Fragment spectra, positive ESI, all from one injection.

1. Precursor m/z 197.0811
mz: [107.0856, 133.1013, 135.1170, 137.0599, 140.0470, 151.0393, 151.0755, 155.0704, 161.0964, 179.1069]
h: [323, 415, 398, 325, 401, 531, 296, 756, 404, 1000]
assignment: ["C8H11+ loss of C2H2O4", null, null, "C8H9O2+ loss of C2H4O2", "C7H8O3+•", "C8H7O3+ loss of C2H6O", "C9H11O2+ loss of CH2O2", "C8H11O3+ loss of C2H2O", null, null]
Annotation: Likely formula C10H12O4 ([M+H]+, ion C10H13O4+). Estimated probability 0.75. RT 2.5 min.

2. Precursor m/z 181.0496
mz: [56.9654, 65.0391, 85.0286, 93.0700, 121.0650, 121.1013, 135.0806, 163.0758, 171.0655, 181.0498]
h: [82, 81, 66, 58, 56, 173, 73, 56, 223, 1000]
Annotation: [M+H-H2O]+ of C9H10O5; best candidate, uncertain: Syringic acid, COc1cc(C(=O)O)cc(OC)c1O. RT 2.5 min.

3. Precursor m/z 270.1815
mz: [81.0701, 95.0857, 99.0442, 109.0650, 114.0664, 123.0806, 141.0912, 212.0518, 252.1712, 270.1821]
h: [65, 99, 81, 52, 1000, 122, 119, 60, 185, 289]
assignment: ["C6H9+ loss of C7H15N3O3", "C7H11+ loss of C6H13N3O3", "C5H7O2+ loss of C8H17N3O", "C7H9O+ loss of C6H15N3O2", "C4H8N3O+ loss of C9H16O2", "C8H11O+ loss of C5H13N3O2", "C8H13O2+ loss of C5H11N3O", null, "C13H22N3O2+ loss of H2O", "precursor"]
Annotation: Ion formula probably C13H24N3O3+. This scan alone may not settle the call. Estimated probability 0.72. RT 2.5 min.

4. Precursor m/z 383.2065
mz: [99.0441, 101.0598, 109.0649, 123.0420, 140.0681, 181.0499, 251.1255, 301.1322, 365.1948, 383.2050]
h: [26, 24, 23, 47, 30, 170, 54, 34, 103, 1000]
assignment: ["C5H7O2+", "C5H9O2+", "C7H9O+", "C5H8NaO2+", null, "C9H9O4+", "C12H20NaO4+ loss of C6H12O3", null, "C18H30NaO6+ loss of H2O", "precursor"]
Annotation: Likely formula C18H32O7 ([M+Na]+, ion C18H32NaO7+). Estimated probability 0.78. RT 2.5 min.

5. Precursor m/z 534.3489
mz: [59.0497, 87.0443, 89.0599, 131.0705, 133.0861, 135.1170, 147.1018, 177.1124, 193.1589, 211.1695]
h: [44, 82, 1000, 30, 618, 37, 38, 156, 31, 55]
assignment: ["C3H7O+", "C4H7O2+", "C4H9O2+", null, "C6H13O3+", null, null, "C8H17O4+", null, "C13H23O2+"]
Annotation: Likely formula C23H48O12 ([M+NH4]+, ion C23H52NO12+). Likely class: Organooxygen compounds. Estimated probability 0.81. RT 2.5 min.
Ranked candidates for C23H48O12 [M+NH4]+: COCCOCCOCCOCCOCCOCCOCCOCCOCCOCCOCCO (0.13) | CC(O)COCCOCCOCCOCCOCCOCCOCCOCCOCCOCCO (0.04) | other (0.83)

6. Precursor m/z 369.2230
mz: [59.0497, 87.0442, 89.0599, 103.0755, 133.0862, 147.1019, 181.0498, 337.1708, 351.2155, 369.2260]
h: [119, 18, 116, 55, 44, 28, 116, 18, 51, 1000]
assignment: ["C3H7O+", "C4H7O2+", "C4H9O2+", "C5H11O2+", "C6H13O3+", "C7H15O3+", null, null, "C18H32NaO5+ loss of H2O", "precursor"]
Annotation: Ion formula probably C18H34NaO6+. This scan alone may not settle the call. Estimated probability 0.57. RT 2.5 min.

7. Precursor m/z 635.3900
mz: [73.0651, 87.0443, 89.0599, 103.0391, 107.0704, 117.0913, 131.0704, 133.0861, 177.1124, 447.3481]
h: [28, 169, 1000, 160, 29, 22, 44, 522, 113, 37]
assignment: [null, "C4H7O2+", "C4H9O2+", "C4H7O3+", null, null, "C6H11O3+", "C6H13O3+", "C8H17O4+", null]
Annotation: Likely HO-PEG14-OH, OCCOCCOCCOCCOCCOCCOCCOCCOCCOCCOCCOCCOCCOCCO (C28H58O15, [M+H]+). Likely class: Organooxygen compounds. Estimated probability 0.83. RT 2.6 min.
Ranked candidates for C28H58O15 [M+H]+: HO-PEG14-OH, OCCOCCOCCOCCOCCOCCOCCOCCOCCOCCOCCOCCOCCOCCO (0.83) | other (0.17)

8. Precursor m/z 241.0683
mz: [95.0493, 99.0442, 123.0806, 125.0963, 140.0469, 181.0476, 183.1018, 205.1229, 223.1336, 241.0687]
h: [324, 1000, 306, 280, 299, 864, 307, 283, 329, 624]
assignment: ["C6H7O+ loss of C3H7NaO5", "C5H7O2+ loss of C4H7NaO4", "C8H11O+ loss of CH3NaO5", null, "C7H8O3+•", "C7H10NaO4+ loss of C2H4O2", null, null, null, "precursor"]
Annotation: Ion formula probably C9H14NaO6+. Estimated probability 0.61. RT 2.6 min.
Ranked candidates for C9H14O6 [M+Na]+: 3-acetyloxy-2-(acetyloxymethyl)-2-methylpropanoic acid, CC(=O)OCC(C)(COC(C)=O)C(=O)O (0.14) | triacetin, CC(=O)OCC(COC(C)=O)OC(C)=O (0.06) | other (0.80)

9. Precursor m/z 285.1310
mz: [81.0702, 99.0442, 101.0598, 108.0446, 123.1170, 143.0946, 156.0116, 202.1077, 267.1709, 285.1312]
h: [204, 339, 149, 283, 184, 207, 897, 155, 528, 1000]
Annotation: Low-mass fragments fit 123.1170 C9H15+, 81.0702 C6H9+. Formula: undetermined. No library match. RT 2.6 min.

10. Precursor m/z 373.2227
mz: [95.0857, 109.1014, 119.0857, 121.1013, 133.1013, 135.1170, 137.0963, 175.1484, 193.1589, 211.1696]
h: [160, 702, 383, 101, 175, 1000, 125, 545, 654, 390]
assignment: ["C7H11+", "C8H13+", "C9H11+", null, "C10H13+", "C10H15+", "C9H13O+", "C13H19+ loss of C6H14O7", "C13H21O+ loss of C6H12O6", "C13H23O2+ loss of C6H10O5"]
Annotation: Likely formula C19H32O7 ([M+H]+, ion C19H33O7+). Likely class: Fatty Acyls. Estimated probability 0.98. RT 2.6 min.
Ranked candidates for C19H32O7 [M+H]+: CC1=CC(=O)CC(C)(C)C1CCC(C)OC1OC(CO)C(O)C(O)C1O (0.12) | other (0.88)

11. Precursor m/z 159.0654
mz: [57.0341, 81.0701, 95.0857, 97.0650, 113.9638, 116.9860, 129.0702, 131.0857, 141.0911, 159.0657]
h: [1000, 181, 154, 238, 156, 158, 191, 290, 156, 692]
assignment: ["C3H5O+ loss of C4H6O3", "C6H9+ loss of CH2O4", null, "C6H9O+ loss of CH2O3", null, null, null, null, null, "precursor"]
Annotation: Likely formula C7H10O4 ([M+H]+, ion C7H11O4+). Estimated probability 0.76. RT 2.6 min.
Ranked candidates: Glyceryl diacetate, CC(=O)OCC(CO)OC(C)=O as [M+H-H2O]+ (0.10) | (3-acetyloxy-2-hydroxypropyl) acetate, CC(=O)OCC(O)COC(C)=O as [M+H-H2O]+ (0.07) | [(E)-3-acetyloxyprop-2-enyl] acetate, CC(=O)OC=CCOC(C)=O as [M+H]+ (0.03) | 2-acetyloxyprop-1-enyl acetate, CC(=O)OC=C(C)OC(C)=O as [M+H]+ (0.03) | other (0.77)

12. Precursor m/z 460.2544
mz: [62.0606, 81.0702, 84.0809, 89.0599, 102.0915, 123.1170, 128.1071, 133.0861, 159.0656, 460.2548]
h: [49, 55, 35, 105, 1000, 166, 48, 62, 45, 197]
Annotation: Tentative formulas, best first: C22H38NO9+, score 0.72. If C22H38NO9+: fragment formulas: 159.0656 C7H11O4+, 133.0861 C6H13O3+, 123.1170 C9H15+, 89.0599 C4H9O2+, 81.0702 C6H9+. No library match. RT 2.6 min.

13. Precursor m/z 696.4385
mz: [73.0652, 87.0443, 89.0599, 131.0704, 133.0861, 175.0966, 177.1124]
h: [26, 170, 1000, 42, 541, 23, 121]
assignment: [null, "C4H7O2+", "C4H9O2+", "C6H11O3+", "C6H13O3+", null, "C8H17O4+"]
Annotation: Likely HO-PEG15-OH, OCCOCCOCCOCCOCCOCCOCCOCCOCCOCCOCCOCCOCCOCCOCCO (C30H62O16, [M+NH4]+). Estimated probability 0.89. RT 2.6 min.
Ranked candidates for C30H62O16 [M+NH4]+: HO-PEG15-OH, OCCOCCOCCOCCOCCOCCOCCOCCOCCOCCOCCOCCOCCOCCOCCO (0.89) | other (0.11)

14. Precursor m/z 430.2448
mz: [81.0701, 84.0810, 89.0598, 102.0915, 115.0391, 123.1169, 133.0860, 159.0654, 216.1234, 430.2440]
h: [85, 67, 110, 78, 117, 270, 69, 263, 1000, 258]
assignment: ["C6H9+", "C5H10N+ tetrahydropyridinium (piperidine type)", "C4H9O2+", "C5H12NO+", "C5H7O3+", "C9H15+", "C6H13O3+", "C7H11O4+", "C10H18NO4+", "precursor"]
Annotation: Likely COC(=O)CCC(=O)OCCN1C(C)(C)CC(OC(=O)CCC(=O)OC)CC1(C)C (C21H35NO8, [M+H]+). Likely class: Carboxylic acids and derivatives. Estimated probability 0.77. RT 2.7 min.
Ranked candidates for C21H35NO8 [M+H]+: COC(=O)CCC(=O)OCCN1C(C)(C)CC(OC(=O)CCC(=O)OC)CC1(C)C (0.77) | other (0.23)

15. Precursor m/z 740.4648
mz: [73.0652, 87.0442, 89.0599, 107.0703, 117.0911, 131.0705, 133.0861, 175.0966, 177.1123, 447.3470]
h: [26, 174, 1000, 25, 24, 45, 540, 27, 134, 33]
assignment: [null, "C4H7O2+", "C4H9O2+", null, null, "C6H11O3+", "C6H13O3+", null, "C8H17O4+", null]
Annotation: Likely HO-PEG16-OH, OCCOCCOCCOCCOCCOCCOCCOCCOCCOCCOCCOCCOCCOCCOCCOCCO (C32H66O17, [M+NH4]+). Likely class: Organooxygen compounds. Estimated probability 0.84. RT 2.7 min.
Ranked candidates for C32H66O17 [M+NH4]+: HO-PEG16-OH, OCCOCCOCCOCCOCCOCCOCCOCCOCCOCCOCCOCCOCCOCCOCCOCCO (0.84) | other (0.16)

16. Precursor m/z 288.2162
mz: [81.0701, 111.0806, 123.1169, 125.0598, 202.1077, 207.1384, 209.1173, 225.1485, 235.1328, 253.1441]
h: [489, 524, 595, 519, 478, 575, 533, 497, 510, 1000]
assignment: ["C6H9+", "C7H11O+ loss of C8H19NO3", "C9H15+ loss of C6H15NO4", "C7H9O2+ loss of C8H21NO2", "C9H16NO4+ loss of C6H14", "C13H19O2+ loss of C2H11NO2", null, "C13H21O3+ loss of C2H9NO", null, null]
Annotation: Ion formula probably C15H30NO4+. This scan alone may not settle the call. Estimated probability 0.79. RT 2.7 min.

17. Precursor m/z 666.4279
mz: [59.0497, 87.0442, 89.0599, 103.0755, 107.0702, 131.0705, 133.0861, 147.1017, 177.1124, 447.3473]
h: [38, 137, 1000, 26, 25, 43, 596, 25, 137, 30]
assignment: [null, "C4H7O2+", "C4H9O2+", null, null, "C6H11O3+", "C6H13O3+", null, "C8H17O4+", null]
Annotation: Likely formula C29H60O15 ([M+NH4]+, ion C29H64NO15+). Likely class: Organooxygen compounds. Estimated probability 0.83. RT 2.7 min.
Ranked candidates for C29H60O15 [M+NH4]+: COCCOCCOCCOCCOCCOCCOCCOCCOCCOCCOCCOCCOCCOCCO (0.16) | OCCOCCOCCOCCOCCOCCOCCCOCCOCCOCCOCCOCCOCCOCCO (in silico) (0.06) | other (0.78)

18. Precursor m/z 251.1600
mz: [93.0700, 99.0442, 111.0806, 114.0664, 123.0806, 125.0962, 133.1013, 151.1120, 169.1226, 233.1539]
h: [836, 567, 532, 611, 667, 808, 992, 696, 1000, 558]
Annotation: Tentative formulas, best first: C10H23N2O5+, score 0.14. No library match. RT 2.7 min.

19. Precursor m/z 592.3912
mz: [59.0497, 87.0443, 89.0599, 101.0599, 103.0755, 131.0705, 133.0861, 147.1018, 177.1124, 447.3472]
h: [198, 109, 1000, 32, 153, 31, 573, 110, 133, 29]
assignment: ["C3H7O+", "C4H7O2+", "C4H9O2+", null, "C5H11O2+", null, "C6H13O3+", "C7H15O3+", "C8H17O4+", null]
Annotation: Likely formula C26H54O13 ([M+NH4]+, ion C26H58NO13+). Likely class: Organooxygen compounds. Estimated probability 0.79. RT 2.7 min.
Ranked candidates for C26H54O13 [M+NH4]+: CCOCCOCCOCCOCCOCCOCCOCCOCCOCCOCCOCCOCCO (0.16) | OCCOCCOCCOCCOCCOCCCCOCCOCCOCCOCCOCCOCCO (0.09) | other (0.75)

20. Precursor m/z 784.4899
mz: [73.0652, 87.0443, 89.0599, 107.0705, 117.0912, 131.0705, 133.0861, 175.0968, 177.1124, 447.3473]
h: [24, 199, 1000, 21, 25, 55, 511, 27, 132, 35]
assignment: [null, "C4H7O2+", "C4H9O2+", null, null, "C6H11O3+", "C6H13O3+", null, "C8H17O4+", null]
Annotation: Likely HO-PEG17-OH, OCCOCCOCCOCCOCCOCCOCCOCCOCCOCCOCCOCCOCCOCCOCCOCCOCCO (C34H70O18, [M+NH4]+). Estimated probability 0.87. RT 2.7 min.
Ranked candidates for C34H70O18 [M+NH4]+: HO-PEG17-OH, OCCOCCOCCOCCOCCOCCOCCOCCOCCOCCOCCOCCOCCOCCOCCOCCOCCO (0.87) | other (0.13)

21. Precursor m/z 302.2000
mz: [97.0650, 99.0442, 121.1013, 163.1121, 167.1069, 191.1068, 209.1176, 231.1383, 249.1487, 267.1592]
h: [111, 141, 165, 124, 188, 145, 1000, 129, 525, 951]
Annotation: Low-mass fragments fit 97.0650 C6H9O+. Formula: undetermined. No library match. RT 2.7 min.

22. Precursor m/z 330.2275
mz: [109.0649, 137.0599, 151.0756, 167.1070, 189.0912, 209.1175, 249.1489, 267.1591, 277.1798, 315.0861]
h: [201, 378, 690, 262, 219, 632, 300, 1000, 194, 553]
assignment: ["C7H9O+", "C8H9O2+ loss of C9H23NO3", "C9H11O2+ loss of C8H21NO3", "C10H15O2+ loss of C7H17NO3", null, null, "C15H21O3+ loss of C2H11NO2", "C15H23O4+ loss of C2H9NO", "C17H25O3+ loss of 2 H2O + NH3", null]
Annotation: Likely formula C17H28O5 ([M+NH4]+, ion C17H32NO5+). Estimated probability 0.77. RT 2.7 min.
Ranked candidates for C17H28O5 [M+NH4]+: Arteether, CCOC1OC2OC3(C)CCC4C(C)CCC(C1C)C24OO3 (0.21) | other (0.79)

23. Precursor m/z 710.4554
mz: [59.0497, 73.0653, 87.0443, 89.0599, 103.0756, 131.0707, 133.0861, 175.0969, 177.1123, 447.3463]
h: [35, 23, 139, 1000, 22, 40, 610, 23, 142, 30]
assignment: [null, null, "C4H7O2+", "C4H9O2+", null, null, "C6H13O3+", null, "C8H17O4+", null]
Annotation: Likely formula C31H64O16 ([M+NH4]+, ion C31H68NO16+). Estimated probability 0.86. RT 2.8 min.
Ranked candidates for C31H64O16 [M+NH4]+: COCCOCCOCCOCCOCCOCCOCCOCCOCCOCCOCCOCCOCCOCCOCCO (0.15) | OCCOCCOCCOCCOCCOCCOCCCOCCOCCOCCOCCOCCOCCOCCOCCO (in silico) (0.03) | CC(COCCOCCOCCOCCOCCOCCOCCO)OCCOCCOCCOCCOCCOCCOCCO (in silico) (0.03) | OCCOCCOCCOCCOCCOCCOCCOCCCOCCOCCOCCOCCOCCOCCOCCO (in silico) (0.03) | other (0.76)

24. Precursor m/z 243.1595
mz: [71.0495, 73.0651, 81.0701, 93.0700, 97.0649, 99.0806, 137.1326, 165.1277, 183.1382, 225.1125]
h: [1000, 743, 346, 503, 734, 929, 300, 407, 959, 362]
assignment: ["C4H7O+ loss of C9H16O3", "C4H9O+ loss of C9H14O3", "C6H9+ loss of C7H14O4", "C7H9+ loss of C6H14O4", "C6H9O+ loss of C7H14O3", "C6H11O+ loss of C7H12O3", "C10H17+ loss of C3H6O4", "C11H17O+ loss of C2H6O3", "C11H19O2+ loss of C2H4O2", null]
Annotation: Likely formula C13H22O4 ([M+H]+, ion C13H23O4+). Estimated probability 0.90. RT 2.8 min.

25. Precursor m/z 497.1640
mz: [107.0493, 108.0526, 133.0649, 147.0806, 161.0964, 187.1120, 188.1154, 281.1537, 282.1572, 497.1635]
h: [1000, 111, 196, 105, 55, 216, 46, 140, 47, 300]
assignment: ["C7H7O+", null, "C9H9O+", "C10H11O+", "C11H13O+", "C13H15O+", null, "C19H21O2+", null, "precursor"]
Annotation: Likely formula C21H30O12 ([M+Na]+, ion C21H30NaO12+). This scan alone may not settle the call. Estimated probability 0.87. RT 2.8 min.

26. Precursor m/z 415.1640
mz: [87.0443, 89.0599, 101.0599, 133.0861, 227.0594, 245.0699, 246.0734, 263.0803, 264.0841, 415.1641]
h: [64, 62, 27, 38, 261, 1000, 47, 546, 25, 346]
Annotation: Low-mass fragments fit 89.0599 C4H9O2+, 87.0443 C4H7O2+. Tentative formulas, best first: C17H27N4O6S+, score 0.09. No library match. RT 2.8 min.

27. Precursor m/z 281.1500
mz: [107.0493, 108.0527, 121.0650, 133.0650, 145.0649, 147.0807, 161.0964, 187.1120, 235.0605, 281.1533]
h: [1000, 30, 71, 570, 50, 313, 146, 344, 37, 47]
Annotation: Tentative formulas, best first: C14H21N2O4+, score 0.42. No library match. RT 2.8 min.

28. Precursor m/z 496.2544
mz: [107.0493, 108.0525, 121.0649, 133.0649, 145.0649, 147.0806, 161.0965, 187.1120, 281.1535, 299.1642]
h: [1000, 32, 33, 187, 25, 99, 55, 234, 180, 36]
assignment: ["C7H7O+", null, null, "C9H9O+", null, "C10H11O+", "C11H13O+", "C13H15O+", null, null]
Annotation: Tentatively OCC1OC(OC(CCc2ccc(O)cc2)CC(O)CCc2ccc(O)cc2)C(O)C(O)C1O or a related isomer (C25H34O9, [M+NH4]+). Estimated probability 0.52. RT 2.8 min.
Ranked candidates for C25H34O9 [M+NH4]+: OCC1OC(OC(CCc2ccc(O)cc2)CC(O)CCc2ccc(O)cc2)C(O)C(O)C1O (0.52) | OCC1OC(OC(CCc2ccc(O)cc2)C(O)CCCc2ccc(O)cc2)C(O)C(O)C1O (0.06) | other (0.42)

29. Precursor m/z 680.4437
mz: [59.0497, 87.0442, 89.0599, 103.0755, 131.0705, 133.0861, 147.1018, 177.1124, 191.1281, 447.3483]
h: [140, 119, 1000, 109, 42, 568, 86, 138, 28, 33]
assignment: ["C3H7O+", "C4H7O2+", "C4H9O2+", "C5H11O2+", "C6H11O3+", "C6H13O3+", "C7H15O3+", "C8H17O4+", null, null]
Annotation: Likely formula C30H62O15 ([M+NH4]+, ion C30H66NO15+). Estimated probability 0.86. RT 2.9 min.
Ranked candidates for C30H62O15 [M+NH4]+: CCOCCOCCOCCOCCOCCOCCOCCOCCOCCOCCOCCOCCOCCOCCO (0.43) | OCCOCCOCCOCCOCCOCCOCCCCOCCOCCOCCOCCOCCOCCOCCO (0.17) | other (0.40)

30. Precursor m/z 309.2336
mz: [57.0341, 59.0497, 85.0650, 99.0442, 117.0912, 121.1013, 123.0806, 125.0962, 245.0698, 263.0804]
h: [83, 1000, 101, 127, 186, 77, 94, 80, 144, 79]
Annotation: Low-mass fragments fit 85.0650 C5H9O+, 59.0497 C3H7O+, 57.0341 C3H5O+. Formula: undetermined. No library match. RT 2.9 min.

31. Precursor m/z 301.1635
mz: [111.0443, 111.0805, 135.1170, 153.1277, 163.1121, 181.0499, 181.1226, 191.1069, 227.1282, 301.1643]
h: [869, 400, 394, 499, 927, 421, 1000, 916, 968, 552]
assignment: ["C6H7O2+ loss of C9H18O4", "C7H11O+ loss of C8H14O5", "C10H15+ loss of C5H10O6", "C10H17O+ loss of C5H8O5", "C11H15O+ loss of C4H10O5", null, "C11H17O2+ loss of C4H8O4", "C12H15O2+ loss of C3H10O4", "C12H19O4+ loss of C3H6O2", "precursor"]
Annotation: Ion formula probably C15H25O6+. Estimated probability 0.88. RT 2.9 min.

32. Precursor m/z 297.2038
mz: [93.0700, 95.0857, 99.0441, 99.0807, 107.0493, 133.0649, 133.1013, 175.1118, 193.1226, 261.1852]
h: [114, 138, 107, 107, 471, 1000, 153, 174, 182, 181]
assignment: ["C7H9+", "C7H11+", "C5H7O2+ loss of C12H22O2", "C6H11O+ loss of C11H18O3", "C7H7O+ loss of C10H22O3", "C9H9O+ loss of C8H20O3", "C10H13+ loss of C7H16O4", null, "C12H17O2+ loss of C5H12O2", "C17H25O2+ loss of 2 H2O"]
Annotation: Ion formula probably C17H29O4+. Estimated probability 0.75. RT 2.9 min.

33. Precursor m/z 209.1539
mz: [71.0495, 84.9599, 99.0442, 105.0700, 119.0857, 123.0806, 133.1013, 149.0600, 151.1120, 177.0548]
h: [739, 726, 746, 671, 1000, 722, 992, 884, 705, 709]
assignment: ["C4H7O+ loss of C9H14O", null, "C5H7O2+ loss of C8H14", "C8H9+ loss of C5H12O2", "C9H11+ loss of C4H10O2", "C8H11O+ loss of C5H10O", "C10H13+ loss of C3H8O2", null, "C10H15O+ loss of C3H6O", null]
Annotation: Likely formula C13H20O2 ([M+H]+, ion C13H21O2+). Estimated probability 0.81. RT 2.9 min.
Ranked candidates for C13H20O2 [M+H]+: CC(=O)C=CC12OC1(C)CCCC2(C)C (0.04) | CC(=O)C=CC1C(C)=CC(O)CC1(C)C (0.04) | CC(=O)C=CC1C(C)=CCC(O)C1(C)C (0.03) | other (0.89)

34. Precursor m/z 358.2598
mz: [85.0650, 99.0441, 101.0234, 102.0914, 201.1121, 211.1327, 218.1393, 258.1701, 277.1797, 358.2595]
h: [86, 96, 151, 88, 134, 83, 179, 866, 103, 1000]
assignment: ["C5H9O+", "C5H7O2+", "C4H5O3+", null, "C10H17O4+ loss of C9H19NO", "C12H19O3+ loss of C7H17NO2", "C10H20NO4+ loss of C9H16O", "C13H24NO4+ loss of C6H12O", "C17H25O3+ loss of C2H11NO2", "precursor"]
Annotation: Ion formula probably C19H36NO5+. This scan alone may not settle the call. Estimated probability 0.77. RT 3.0 min.

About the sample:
Sample origin: Homo sapiens
MS platform: Q Exactive
Study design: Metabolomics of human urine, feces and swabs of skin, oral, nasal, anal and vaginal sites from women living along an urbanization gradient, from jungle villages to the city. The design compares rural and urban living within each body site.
Extract: ethanol-water (9:1)
Method: C18 positive ESI, Q Exactive
Clinical group: healthy
Material: vagina
Project: Amerindians UrbanizationGradient
Accession: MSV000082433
